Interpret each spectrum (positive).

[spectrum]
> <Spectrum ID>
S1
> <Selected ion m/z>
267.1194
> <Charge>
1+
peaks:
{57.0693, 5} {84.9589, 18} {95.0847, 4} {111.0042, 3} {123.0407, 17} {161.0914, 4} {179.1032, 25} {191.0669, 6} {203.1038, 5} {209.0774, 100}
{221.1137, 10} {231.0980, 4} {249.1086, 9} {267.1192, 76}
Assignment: Likely formula C12H20O5 ([M+Na]+, ion C12H20NaO5+). (p = 0.89). RT = 509 s.
Annotated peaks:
267.1192 C12H20NaO5+ (precursor)
249.1086 C12H18NaO4+ (H2O lost)
221.1137 C11H18NaO3+ (CH2O2 lost)
209.0774 C9H14NaO4+ (C3H6O lost)
191.0669 C9H12NaO3+ (C3H8O2 lost)
179.1032 C9H16NaO2+ (C3H4O3 lost)
123.0407 C5H8NaO2+
57.0693 C4H9+

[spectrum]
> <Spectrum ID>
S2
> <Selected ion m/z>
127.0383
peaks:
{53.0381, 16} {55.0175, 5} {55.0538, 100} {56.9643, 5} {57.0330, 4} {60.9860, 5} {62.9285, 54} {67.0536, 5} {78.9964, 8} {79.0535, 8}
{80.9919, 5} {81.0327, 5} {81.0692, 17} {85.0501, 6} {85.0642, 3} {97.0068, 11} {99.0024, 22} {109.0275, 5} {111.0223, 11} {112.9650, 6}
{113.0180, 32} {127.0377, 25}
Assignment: Tentative composition C6H7O3+. Some main peaks are unassigned, so the spectrum may be mixed. RT = 510 s

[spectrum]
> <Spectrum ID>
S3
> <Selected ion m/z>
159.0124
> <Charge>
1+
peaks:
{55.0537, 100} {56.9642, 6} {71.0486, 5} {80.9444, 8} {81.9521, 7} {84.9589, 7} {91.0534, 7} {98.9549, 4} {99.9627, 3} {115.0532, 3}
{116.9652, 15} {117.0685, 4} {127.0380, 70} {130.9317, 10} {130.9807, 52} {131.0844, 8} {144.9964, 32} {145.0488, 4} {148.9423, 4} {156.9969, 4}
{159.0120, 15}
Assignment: Neutral losses: C2H4 to 130.9807, C3H6 to 116.9652. By mass alone: 55.0537 C4H7+. Formula: undetermined. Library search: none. RT = 509 s

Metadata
MS platform: Orbitrap Fusion Lumos
Study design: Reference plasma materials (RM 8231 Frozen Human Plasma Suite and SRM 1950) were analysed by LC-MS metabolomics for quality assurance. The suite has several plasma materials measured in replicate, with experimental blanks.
Run type: blank
Method: C18 HSS T3, positive mode
Title: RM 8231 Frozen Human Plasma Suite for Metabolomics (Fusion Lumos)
